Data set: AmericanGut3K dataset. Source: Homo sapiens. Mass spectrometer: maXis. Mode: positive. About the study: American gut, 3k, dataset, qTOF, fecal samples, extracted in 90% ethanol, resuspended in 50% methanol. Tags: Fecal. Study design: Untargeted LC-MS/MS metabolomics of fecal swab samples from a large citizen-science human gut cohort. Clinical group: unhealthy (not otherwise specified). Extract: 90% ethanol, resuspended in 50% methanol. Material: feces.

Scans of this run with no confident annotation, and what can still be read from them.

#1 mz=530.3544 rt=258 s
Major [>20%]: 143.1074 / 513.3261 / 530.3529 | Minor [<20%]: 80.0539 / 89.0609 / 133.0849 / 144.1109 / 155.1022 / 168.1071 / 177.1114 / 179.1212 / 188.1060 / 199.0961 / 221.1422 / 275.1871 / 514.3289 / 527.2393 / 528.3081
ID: The ion is C24H52NO11+. A better scan would help confirm this.

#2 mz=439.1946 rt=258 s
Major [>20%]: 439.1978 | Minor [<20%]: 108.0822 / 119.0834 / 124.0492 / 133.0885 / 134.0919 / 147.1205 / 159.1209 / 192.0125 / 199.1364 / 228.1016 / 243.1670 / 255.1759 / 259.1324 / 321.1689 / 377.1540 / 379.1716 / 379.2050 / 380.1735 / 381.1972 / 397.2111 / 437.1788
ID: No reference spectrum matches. Formula: undetermined. Precursor loses C2H4O2 to 379.1716, C6H12O6 to 259.1324.

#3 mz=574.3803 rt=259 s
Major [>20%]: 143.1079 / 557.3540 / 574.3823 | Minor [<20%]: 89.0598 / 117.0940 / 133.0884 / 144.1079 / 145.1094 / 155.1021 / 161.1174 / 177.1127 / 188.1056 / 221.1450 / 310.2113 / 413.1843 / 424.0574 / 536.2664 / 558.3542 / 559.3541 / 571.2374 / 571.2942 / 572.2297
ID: The ion is C26H56NO12+. A better scan would help confirm this.

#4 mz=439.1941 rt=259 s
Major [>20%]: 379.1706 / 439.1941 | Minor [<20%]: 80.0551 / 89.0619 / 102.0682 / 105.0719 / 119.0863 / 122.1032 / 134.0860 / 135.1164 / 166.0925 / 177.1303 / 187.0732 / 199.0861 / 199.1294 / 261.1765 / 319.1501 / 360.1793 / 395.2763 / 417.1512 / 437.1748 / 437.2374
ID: Best ion formula, uncertain: C20H32NaO9+. A better scan would help confirm this.

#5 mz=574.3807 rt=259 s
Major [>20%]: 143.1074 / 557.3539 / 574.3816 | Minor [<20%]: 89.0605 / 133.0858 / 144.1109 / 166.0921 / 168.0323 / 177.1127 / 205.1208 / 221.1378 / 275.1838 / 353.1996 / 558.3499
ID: The ion is C26H56NO12+. A better scan would help confirm this.

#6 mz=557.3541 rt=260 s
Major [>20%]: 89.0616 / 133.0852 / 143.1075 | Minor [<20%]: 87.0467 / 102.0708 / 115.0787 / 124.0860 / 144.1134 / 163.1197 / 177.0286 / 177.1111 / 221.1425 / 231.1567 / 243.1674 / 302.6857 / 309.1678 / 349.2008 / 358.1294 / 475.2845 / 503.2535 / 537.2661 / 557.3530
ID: Ion C26H53O12+, likely [M+H]+ of C26H52O12; structure open.

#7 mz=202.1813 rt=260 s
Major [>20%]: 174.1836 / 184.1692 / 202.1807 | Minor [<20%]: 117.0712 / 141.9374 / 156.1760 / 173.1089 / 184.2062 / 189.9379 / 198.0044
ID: The ion is C11H24NO2+. A better scan would help confirm this.

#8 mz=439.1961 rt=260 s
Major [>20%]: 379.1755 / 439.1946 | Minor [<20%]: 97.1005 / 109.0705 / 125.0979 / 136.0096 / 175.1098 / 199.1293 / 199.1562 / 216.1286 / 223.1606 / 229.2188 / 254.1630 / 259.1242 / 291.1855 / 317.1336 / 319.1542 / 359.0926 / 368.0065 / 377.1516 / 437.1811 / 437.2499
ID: Best ion formula, uncertain: C20H32NaO9+. A better scan would help confirm this.

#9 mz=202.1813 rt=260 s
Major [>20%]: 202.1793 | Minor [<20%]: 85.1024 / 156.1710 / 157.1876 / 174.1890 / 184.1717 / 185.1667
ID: The ion is C11H24NO2+. A better scan would help confirm this.

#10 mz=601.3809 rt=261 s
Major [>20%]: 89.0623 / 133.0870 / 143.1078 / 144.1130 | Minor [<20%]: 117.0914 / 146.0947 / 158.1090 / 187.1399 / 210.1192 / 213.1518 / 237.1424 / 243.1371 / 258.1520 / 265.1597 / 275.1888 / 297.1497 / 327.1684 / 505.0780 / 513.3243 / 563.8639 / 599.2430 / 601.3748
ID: Best ion formula, uncertain: C28H57O13+. A better scan would help confirm this.

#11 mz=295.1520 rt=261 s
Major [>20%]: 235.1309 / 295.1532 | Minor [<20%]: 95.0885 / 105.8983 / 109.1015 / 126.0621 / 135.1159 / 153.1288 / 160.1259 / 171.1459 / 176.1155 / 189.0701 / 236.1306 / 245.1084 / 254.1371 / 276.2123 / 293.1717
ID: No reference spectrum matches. Formula: undetermined. Precursor loses C2H4O2 to 235.1309. Low-mass fragments fit 135.1159 C10H15+, 109.1015 C8H13+.

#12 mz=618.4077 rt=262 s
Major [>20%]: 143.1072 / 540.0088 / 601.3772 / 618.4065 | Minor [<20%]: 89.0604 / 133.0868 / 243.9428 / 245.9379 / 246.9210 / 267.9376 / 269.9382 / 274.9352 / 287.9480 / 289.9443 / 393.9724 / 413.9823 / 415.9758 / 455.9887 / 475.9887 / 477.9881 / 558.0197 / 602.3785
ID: Ion C28H60NO13+, likely [M+NH4]+ of C28H56O13; structure open.

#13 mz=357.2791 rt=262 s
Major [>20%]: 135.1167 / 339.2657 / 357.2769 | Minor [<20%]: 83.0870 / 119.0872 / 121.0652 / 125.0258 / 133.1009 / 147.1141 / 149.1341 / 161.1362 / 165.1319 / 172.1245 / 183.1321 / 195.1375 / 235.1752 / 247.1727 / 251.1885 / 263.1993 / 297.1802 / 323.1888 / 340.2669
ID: The ion is C24H37O2+.

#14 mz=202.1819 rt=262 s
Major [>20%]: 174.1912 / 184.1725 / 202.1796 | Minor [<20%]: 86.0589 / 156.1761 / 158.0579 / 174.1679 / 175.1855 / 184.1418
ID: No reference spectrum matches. Formula: undetermined. Precursor loses CH2O2 to 156.1761.

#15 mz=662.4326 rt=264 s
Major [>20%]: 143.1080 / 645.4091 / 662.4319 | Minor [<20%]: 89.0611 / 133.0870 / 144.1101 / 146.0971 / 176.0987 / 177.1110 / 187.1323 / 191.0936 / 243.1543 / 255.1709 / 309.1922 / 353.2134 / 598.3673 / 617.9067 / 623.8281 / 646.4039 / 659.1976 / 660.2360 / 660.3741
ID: The ion is C30H64NO14+. A better scan would help confirm this.

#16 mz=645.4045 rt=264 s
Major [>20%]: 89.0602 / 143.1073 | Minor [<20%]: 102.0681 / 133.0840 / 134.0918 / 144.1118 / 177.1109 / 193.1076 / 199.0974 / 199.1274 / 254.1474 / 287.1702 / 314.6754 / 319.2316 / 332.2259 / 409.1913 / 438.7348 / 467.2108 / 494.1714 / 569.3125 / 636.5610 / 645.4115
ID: Best ion formula, uncertain: C30H61O14+. Confidence 0.61.
Ranked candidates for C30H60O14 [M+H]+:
- CCCCCC(=O)OCCOCCOCCOCCOCCOCCOCCOCCOCCOCCOCCOCCO: 14%
- not listed: 86%
Peak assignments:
- 89.0602 C4H9O2+
- 143.1073 C8H15O2+
- 193.1076 C8H17O5+
- 645.4115 C30H61O14+ (precursor)

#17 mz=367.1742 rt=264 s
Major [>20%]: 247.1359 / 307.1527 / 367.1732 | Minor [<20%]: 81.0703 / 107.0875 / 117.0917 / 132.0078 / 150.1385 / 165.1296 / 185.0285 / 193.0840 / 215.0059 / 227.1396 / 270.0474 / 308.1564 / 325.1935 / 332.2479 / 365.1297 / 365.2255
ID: Best ion formula, uncertain: C17H28NaO7+. A better scan would help confirm this.

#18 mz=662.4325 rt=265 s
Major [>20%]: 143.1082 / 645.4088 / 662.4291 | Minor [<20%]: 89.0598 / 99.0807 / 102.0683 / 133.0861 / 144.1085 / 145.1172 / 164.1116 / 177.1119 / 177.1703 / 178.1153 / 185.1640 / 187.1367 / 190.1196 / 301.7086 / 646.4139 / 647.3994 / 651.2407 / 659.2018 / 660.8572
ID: The ion is C30H64NO14+.

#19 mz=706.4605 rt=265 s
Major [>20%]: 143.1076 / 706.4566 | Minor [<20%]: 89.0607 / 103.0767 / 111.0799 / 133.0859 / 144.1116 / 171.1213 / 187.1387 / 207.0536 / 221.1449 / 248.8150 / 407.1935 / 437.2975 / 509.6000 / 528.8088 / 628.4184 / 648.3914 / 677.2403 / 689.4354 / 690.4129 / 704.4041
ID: Best ion formula, uncertain: C32H68NO15+. A better scan would help confirm this.

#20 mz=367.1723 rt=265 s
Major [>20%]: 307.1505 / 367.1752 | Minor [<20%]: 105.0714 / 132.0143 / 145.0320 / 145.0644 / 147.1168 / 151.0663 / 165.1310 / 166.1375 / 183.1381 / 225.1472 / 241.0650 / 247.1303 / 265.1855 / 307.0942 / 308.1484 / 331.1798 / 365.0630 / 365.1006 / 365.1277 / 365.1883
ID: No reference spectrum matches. Formula: undetermined. Precursor loses C2H4O2 to 307.1505. Low-mass fragments fit 147.1168 C11H15+.

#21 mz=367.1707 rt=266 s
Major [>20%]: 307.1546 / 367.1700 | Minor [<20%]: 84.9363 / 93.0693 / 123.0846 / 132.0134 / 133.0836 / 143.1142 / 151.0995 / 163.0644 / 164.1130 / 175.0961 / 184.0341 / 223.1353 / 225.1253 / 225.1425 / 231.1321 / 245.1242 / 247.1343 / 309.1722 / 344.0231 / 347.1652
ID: Best ion formula, uncertain: C17H28NaO7+. A better scan would help confirm this.

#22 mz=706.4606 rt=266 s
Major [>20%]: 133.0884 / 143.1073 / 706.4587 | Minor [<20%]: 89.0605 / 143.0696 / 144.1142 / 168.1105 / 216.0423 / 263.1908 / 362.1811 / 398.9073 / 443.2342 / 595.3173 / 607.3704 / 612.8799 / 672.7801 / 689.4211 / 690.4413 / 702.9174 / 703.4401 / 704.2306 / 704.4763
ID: Best ion formula, uncertain: C32H68NO15+. A better scan would help confirm this. Confidence 0.82.
Peak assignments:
- 89.0605 C4H9O2+
- 143.0696 C7H11O3+
- 143.1073 C8H15O2+
- 362.1811 C16H28NO8+
- 607.3704 C30H55O12+
- 706.4587 C32H68NO15+ (precursor)
